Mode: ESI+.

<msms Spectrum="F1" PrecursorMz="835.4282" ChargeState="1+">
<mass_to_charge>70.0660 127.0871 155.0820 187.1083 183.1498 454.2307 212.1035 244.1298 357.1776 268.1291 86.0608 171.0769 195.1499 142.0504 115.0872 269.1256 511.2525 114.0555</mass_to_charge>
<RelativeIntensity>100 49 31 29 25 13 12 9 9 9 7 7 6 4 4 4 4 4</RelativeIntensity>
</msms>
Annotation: Likely formula C37H58N10O12 ([M+H]+, ion C37H59N10O12+). Observed at 3.7 min.
Peak formulas, by exact mass: 212.1035 = C9H14N3O3+; 195.1499 = C11H19N2O+; 187.1083 = C8H15N2O3+; 183.1498 = C10H19N2O+; 171.0769 = C7H11N2O3+; 155.0820 = C7H11N2O2+; 142.0504 = C6H8NO3+; 127.0871 = C6H11N2O+; 86.0608 = C4H8NO+; 70.0660 = C4H8N+

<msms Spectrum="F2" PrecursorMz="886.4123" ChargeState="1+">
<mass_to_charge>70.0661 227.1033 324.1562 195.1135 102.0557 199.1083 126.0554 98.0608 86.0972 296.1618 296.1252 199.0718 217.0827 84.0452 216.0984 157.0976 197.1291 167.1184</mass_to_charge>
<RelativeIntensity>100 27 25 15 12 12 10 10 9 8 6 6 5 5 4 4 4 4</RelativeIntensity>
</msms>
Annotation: Low-mass fragments fit 102.0557 C4H8NO2+, 86.0972 C5H12N+, 84.0452 C4H6NO+, 70.0661 C4H8N+. Commonly read as 70.0661 (proline immonium), though other structures fit. Observed at 3.7 min.

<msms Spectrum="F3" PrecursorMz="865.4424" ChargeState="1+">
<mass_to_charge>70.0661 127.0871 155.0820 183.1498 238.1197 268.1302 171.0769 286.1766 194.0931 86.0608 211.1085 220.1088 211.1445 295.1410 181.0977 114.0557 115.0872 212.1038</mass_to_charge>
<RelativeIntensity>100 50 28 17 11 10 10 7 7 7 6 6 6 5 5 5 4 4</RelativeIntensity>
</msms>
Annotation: Low-mass fragments fit 86.0608 C4H8NO+, 70.0661 C4H8N+. Commonly read as 70.0661 (proline immonium), though other structures fit. Observed at 3.7 min.

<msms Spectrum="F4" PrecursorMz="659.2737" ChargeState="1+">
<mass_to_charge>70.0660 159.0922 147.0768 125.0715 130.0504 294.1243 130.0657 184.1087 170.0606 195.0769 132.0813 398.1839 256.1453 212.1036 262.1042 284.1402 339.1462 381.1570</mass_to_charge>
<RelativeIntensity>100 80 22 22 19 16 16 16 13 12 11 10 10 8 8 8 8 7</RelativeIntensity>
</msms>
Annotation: [M+H]+ of C29H38N8O10; probably NC(=O)CCC(NC(=O)C(CC(=O)O)NC(=O)C(Cc1c[nH]c2ccccc12)NC(=O)C1CCCN1C(=O)C(N)CC(N)=O)C(=O)O or a near isomer. Class: Polypeptides. Observed at 3.8 min.
Peak formulas, by exact mass: 294.1243 = C17H16N3O2+; 284.1402 = C16H18N3O2+; 256.1453 = C15H18N3O+; 212.1036 = C9H14N3O3+; 195.0769 = C9H11N2O3+; 184.1087 = C8H14N3O2+; 170.0606 = C11H8NO+; 159.0922 = C10H11N2+; 147.0768 = C5H11N2O3+; 132.0813 = C9H10N+; 130.0657 = C9H8N+; 130.0504 = C5H8NO3+; 125.0715 = C6H9N2O+; 70.0660 = C4H8N+
Possible structures for C29H38N8O10 [M+H]+ (probability): NC(=O)CCC(NC(=O)C(CC(=O)O)NC(=O)C(Cc1c[nH]c2ccccc12)NC(=O)C1CCCN1C(=O)C(N)CC(N)=O)C(=O)O: 0.75; not listed: 0.25

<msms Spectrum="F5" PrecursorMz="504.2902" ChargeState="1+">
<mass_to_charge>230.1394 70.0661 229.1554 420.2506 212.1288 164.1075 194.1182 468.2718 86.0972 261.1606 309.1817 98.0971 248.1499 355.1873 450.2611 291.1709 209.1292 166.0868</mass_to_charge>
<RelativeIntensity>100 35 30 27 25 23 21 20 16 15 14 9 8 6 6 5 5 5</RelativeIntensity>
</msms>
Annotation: Tentative composition C23H42N3O9+. Observed at 3.8 min.
Peak formulas, by exact mass: 468.2718 = C23H38N3O7+ loss of 2 H2O; 450.2611 = C23H36N3O6+ loss of 3 H2O; 420.2506 = C22H34N3O5+ loss of CH8O4; 355.1873 = C17H27N2O6+; 309.1817 = C16H25N2O4+; 261.1606 = C15H21N2O2+; 248.1499 = C11H22NO5+; 230.1394 = C11H20NO4+; 229.1554 = C11H21N2O3+; 212.1288 = C11H18NO3+; 209.1292 = C11H17N2O2+; 194.1182 = C11H16NO2+; 166.0868 = C9H12NO2+; 164.1075 = C10H14NO+; 98.0971 = C6H12N+; 86.0972 = C5H12N+; 70.0661 = C4H8N+

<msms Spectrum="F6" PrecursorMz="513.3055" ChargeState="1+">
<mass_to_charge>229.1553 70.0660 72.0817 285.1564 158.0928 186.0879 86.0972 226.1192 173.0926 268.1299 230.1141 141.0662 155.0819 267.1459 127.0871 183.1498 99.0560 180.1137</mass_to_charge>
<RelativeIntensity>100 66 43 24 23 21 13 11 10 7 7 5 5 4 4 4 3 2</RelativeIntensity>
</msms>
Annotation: Tentative composition C23H41N6O7+. Observed at 3.8 min.
Peak formulas, by exact mass: 285.1564 = C12H21N4O4+; 268.1299 = C12H18N3O4+; 230.1141 = C9H16N3O4+; 229.1553 = C11H21N2O3+; 226.1192 = C10H16N3O3+; 186.0879 = C7H12N3O3+; 173.0926 = C7H13N2O3+; 158.0928 = C6H12N3O2+; 155.0819 = C7H11N2O2+; 141.0662 = C6H9N2O2+; 86.0972 = C5H12N+; 72.0817 = C4H10N+; 70.0660 = C4H8N+

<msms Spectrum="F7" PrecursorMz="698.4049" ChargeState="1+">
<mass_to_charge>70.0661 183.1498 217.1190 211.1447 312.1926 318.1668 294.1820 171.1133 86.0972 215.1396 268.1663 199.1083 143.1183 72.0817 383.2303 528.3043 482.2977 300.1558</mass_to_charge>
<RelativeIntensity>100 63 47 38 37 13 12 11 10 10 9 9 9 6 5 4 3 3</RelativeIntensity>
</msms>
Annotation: Likely formula C32H55N7O10 ([M+H]+, ion C32H56N7O10+). This scan alone may not settle the call. Observed at 3.8 min.
Peak formulas, by exact mass: 294.1820 = C15H24N3O3+; 268.1663 = C13H22N3O3+; 215.1396 = C10H19N2O3+; 211.1447 = C11H19N2O2+; 199.1083 = C9H15N2O3+; 183.1498 = C10H19N2O+; 171.1133 = C8H15N2O2+; 143.1183 = C7H15N2O+; 86.0972 = C5H12N+; 72.0817 = C4H10N+; 70.0661 = C4H8N+

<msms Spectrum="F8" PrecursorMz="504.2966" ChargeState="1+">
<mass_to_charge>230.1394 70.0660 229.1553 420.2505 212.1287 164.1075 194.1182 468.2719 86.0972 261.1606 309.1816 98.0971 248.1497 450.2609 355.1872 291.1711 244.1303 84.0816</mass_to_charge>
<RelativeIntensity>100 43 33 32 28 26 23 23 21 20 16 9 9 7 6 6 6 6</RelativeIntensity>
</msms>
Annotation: Low-mass fragments fit 98.0971 C6H12N+, 86.0972 C5H12N+, 84.0816 C5H10N+, 70.0660 C4H8N+. Commonly read as 86.0972 (leucine or isoleucine immonium), 70.0660 (proline immonium), though other structures fit. Observed at 3.8 min.

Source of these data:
Sample origin: Akkermansia muciniphila
Instrument: Q Exactive
Study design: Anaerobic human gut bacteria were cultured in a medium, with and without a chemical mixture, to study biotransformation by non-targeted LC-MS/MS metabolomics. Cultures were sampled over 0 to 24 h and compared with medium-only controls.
Strain: ATCC BAA-835
Method: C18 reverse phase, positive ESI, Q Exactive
Time: 6 h
Treatment: chemical mixture added
Extract: methanol-water 1:1
Data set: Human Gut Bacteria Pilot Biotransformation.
